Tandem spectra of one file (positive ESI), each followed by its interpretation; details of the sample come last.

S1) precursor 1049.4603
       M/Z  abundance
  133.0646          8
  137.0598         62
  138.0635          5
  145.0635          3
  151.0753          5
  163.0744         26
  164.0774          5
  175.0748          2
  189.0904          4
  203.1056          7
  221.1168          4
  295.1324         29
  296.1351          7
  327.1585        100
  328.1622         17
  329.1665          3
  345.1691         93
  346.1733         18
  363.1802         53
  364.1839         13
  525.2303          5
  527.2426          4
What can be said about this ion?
Ion formula probably C52H73O22+. Estimated probability 0.89. RT = 2.8 min.
Structure candidates for C26H36O11 [2M+H]+, most likely first: Secoisolariciresinol monoglucoside, COc1cc(CC(CO)C(COC2OC(CO)C(O)C(O)C2O)Cc2ccc(O)c(OC)c2)ccc1O: 0.30; COc1cc(CC(CO)C(CO)Cc2ccc(OC3OC(CO)C(O)C(O)C3O)c(OC)c2)ccc1O: 0.03; something else: 0.67
Peak assignments: 133.0646 C9H9O+; 137.0598 C8H9O2+; 151.0753 C9H11O2+; 163.0744 C10H11O2+; 203.1056 C13H15O2+; 221.1168 C13H17O3+; 295.1324 C19H19O3+; 327.1585 C20H23O4+; 345.1691 C20H25O5+; 363.1802 C20H27O6+

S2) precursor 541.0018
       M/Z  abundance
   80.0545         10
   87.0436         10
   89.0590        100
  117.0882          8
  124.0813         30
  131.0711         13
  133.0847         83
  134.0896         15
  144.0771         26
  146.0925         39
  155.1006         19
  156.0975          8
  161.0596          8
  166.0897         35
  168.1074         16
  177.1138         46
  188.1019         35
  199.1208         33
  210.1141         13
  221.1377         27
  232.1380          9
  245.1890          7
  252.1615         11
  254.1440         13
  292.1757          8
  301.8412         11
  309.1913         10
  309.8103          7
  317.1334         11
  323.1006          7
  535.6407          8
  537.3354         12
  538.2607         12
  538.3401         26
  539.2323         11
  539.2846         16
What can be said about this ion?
By mass alone: 89.0590 C4H9O2+, 87.0436 C4H7O2+. Possible markers: 89.0590 (polyethylene glycol unit). RT = 3.7 min

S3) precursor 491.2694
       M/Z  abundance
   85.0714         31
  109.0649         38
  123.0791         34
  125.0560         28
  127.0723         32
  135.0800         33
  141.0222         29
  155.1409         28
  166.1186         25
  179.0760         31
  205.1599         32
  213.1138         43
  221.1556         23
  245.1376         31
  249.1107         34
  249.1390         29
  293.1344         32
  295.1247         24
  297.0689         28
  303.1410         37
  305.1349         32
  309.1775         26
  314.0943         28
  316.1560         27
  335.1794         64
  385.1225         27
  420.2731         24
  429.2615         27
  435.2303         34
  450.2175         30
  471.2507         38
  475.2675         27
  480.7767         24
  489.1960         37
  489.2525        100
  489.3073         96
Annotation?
By mass alone: 135.0800 C9H11O+, 109.0649 C7H9O+. RT = 4.1 min

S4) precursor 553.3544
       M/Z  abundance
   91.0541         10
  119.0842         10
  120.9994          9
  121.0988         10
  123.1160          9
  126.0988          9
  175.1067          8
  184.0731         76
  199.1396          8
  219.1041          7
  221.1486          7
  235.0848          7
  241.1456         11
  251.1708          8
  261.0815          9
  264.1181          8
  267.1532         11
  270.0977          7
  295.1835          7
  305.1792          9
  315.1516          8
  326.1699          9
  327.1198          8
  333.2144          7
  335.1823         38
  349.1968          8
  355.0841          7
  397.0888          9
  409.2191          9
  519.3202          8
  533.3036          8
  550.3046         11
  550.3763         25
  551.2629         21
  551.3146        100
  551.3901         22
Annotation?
By mass alone: 123.1160 C9H15+, 91.0541 C7H7+. RT = 4.4 min

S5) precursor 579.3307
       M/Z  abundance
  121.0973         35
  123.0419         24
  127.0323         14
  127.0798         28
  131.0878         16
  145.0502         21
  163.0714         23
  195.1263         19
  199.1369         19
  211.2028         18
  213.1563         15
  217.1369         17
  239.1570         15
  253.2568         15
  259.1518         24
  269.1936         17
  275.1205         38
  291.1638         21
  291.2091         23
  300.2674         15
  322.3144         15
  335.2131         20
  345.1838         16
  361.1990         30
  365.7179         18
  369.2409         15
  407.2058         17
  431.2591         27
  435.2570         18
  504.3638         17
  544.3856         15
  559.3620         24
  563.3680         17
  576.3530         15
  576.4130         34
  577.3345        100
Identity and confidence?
By mass alone: 145.0502 C7H5N4+, 121.0973 C4H13N2O2+. RT = 5.6 min

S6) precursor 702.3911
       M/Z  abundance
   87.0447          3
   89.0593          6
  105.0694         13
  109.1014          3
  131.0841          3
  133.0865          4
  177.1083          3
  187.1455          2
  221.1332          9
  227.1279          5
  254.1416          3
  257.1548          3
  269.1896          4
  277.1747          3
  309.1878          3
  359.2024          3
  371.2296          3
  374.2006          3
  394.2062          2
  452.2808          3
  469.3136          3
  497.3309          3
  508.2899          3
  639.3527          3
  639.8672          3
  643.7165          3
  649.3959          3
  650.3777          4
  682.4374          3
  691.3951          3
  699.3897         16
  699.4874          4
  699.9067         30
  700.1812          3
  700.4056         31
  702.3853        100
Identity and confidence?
By mass alone: 109.1014 C8H13+, 105.0694 C8H9+, 89.0593 C4H9O2+. Possible markers: 89.0593 (polyethylene glycol unit). RT = 5.9 min

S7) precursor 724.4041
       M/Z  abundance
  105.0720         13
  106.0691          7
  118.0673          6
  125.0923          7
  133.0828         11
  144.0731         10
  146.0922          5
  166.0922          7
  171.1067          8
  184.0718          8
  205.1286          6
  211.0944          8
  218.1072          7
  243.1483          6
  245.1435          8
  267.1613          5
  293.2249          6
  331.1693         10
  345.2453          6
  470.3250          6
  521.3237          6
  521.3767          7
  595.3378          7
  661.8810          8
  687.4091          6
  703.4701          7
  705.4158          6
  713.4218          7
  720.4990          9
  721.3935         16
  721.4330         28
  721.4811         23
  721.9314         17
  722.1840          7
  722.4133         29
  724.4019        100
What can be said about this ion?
Mass differences fit C8H13NO5 to 521.3237. By mass alone: 146.0922 C5H12N3O2+. RT = 5.9 min

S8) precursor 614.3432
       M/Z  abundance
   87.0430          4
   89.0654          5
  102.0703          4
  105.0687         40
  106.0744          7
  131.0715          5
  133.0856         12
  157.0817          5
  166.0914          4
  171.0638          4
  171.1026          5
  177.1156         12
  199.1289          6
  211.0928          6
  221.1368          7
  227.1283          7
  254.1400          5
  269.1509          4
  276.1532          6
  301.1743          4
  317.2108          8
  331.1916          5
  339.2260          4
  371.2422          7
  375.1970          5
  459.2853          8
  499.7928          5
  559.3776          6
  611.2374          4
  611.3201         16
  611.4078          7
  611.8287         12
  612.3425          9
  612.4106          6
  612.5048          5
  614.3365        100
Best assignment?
By mass alone: 133.0856 C6H13O3+. Possible markers: 133.0856 (polyethylene glycol unit). RT = 5.9 min

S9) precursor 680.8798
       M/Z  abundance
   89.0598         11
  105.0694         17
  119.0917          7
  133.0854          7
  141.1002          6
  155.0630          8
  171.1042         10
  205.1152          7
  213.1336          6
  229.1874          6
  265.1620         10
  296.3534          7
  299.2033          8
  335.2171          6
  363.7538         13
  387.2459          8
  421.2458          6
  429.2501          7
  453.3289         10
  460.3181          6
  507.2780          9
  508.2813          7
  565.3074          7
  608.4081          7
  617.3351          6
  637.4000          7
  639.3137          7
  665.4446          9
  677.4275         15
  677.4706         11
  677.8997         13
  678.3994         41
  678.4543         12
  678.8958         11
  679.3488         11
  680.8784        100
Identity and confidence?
By mass alone: 133.0854 C6H13O3+, 105.0694 C8H9+, 89.0598 C4H9O2+. Possible markers: 133.0854 (polyethylene glycol unit), 89.0598 (polyethylene glycol unit). RT = 5.9 min

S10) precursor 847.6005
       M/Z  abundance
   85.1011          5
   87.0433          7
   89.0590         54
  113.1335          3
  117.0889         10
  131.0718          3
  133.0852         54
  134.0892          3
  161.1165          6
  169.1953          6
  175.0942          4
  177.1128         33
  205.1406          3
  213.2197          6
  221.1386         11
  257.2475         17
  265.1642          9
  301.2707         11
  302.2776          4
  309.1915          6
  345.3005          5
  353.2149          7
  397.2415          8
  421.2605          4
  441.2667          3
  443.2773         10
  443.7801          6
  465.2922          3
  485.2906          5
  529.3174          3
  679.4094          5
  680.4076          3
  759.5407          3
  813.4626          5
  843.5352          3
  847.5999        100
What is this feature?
Ion C42H87O16+, likely [M+H]+ of C42H86O16; structure open. Estimated probability 0.79. RT = 6.3 min.
Structure candidates for C42H86O16 [M+H]+, most likely first: CCCCCCCCCCCCOCCOCCOCCOCCOCCOCCOCCOCCOCCOCCOCCOCCOCCOCCOCCO: 0.34; something else: 0.66
Peak assignments: 85.1011 C6H13+; 87.0433 C4H7O2+; 89.0590 C4H9O2+; 133.0852 C6H13O3+; 161.1165 C8H17O3+; 169.1953 C12H25+; 213.2197 C14H29O+; 221.1386 C10H21O5+; 257.2475 C16H33O2+; 265.1642 C12H25O6+; 353.2149 C16H33O8+; 397.2415 C18H37O9+; 441.2667 C20H41O10+; 443.2773 C27H39O5+; 679.4094 C30H63O16+ (loss of C12H24); 847.5999 C42H87O16+ (precursor)

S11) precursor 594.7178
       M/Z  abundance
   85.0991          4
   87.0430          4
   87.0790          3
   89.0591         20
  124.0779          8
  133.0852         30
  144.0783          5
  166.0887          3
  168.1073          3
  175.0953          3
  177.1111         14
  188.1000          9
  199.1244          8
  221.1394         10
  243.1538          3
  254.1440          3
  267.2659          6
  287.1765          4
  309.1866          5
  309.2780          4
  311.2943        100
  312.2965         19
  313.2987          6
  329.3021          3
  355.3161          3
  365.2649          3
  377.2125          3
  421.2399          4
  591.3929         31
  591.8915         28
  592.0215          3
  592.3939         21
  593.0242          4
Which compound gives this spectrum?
By mass alone: 133.0852 C6H13O3+, 89.0591 C4H9O2+. Possible markers: 133.0852 (polyethylene glycol unit), 89.0591 (polyethylene glycol unit). RT = 7.5 min

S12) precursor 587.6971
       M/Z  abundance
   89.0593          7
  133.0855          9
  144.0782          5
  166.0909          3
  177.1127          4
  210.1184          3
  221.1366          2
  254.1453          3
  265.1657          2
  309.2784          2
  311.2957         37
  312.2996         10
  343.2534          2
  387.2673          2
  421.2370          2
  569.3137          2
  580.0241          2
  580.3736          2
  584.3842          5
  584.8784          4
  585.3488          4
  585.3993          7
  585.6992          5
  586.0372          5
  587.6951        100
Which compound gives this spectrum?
By mass alone: 133.0855 C6H13O3+, 89.0593 C4H9O2+. Possible markers: 133.0855 (polyethylene glycol unit), 89.0593 (polyethylene glycol unit). RT = 7.5 min

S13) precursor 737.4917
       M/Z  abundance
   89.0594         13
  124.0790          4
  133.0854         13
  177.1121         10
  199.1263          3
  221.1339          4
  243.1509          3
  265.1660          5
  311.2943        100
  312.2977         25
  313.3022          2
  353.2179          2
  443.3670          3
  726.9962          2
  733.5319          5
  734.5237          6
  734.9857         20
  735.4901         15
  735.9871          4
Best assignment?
By mass alone: 133.0854 C6H13O3+, 89.0594 C4H9O2+. RT = 7.6 min

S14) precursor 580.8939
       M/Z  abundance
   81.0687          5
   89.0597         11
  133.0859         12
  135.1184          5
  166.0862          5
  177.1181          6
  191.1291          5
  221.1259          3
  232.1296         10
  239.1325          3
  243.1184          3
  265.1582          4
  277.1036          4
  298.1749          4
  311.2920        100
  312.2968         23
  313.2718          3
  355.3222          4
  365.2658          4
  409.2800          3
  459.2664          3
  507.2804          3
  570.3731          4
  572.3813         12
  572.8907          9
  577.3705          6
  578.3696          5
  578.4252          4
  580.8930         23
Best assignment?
By mass alone: 166.0862 C9H12NO2+, 133.0859 C6H13O3+, 89.0597 C4H9O2+. RT = 7.7 min

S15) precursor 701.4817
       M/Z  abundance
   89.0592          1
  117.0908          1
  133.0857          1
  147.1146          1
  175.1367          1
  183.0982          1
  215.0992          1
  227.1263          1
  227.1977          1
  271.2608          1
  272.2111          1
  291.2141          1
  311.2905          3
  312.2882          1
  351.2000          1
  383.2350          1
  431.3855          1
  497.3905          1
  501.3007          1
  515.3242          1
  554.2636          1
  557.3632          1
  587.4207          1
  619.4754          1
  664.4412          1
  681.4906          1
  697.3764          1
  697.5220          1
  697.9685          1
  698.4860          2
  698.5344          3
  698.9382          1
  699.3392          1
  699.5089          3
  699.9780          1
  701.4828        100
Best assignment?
By mass alone: 133.0857 C6H13O3+, 117.0908 C6H13O2+, 89.0592 C4H9O2+. Possible markers: 133.0857 (polyethylene glycol unit), 89.0592 (polyethylene glycol unit). RT = 8.0 min

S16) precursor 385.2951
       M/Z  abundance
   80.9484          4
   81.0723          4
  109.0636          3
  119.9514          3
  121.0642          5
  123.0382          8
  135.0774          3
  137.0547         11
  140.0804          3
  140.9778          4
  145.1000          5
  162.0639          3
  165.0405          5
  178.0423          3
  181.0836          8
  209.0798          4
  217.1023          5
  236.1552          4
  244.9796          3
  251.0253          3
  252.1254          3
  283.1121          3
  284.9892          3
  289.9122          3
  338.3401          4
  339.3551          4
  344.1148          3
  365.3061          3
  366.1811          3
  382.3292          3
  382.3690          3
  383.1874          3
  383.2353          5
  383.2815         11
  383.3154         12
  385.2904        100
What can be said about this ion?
By mass alone: 145.1000 C11H13+, 121.0642 C8H9O+. RT = 10.5 min
